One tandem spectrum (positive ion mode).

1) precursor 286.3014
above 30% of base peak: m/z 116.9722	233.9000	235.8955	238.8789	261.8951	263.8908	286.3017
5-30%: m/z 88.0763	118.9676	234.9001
No confident formula. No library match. tR 391 s.

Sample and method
Organism: Mus musculus
Mass spectrometer: Q Exactive Plus
Treatment: imidacloprid
Strain: Neuro-2a
Material: cells
Project: Integrated non-targeted lipidomics and metabolomics analyses for fluctuations of neonicotinoids imidacloprid and acetamiprid on Neuro-2a cells
Tags: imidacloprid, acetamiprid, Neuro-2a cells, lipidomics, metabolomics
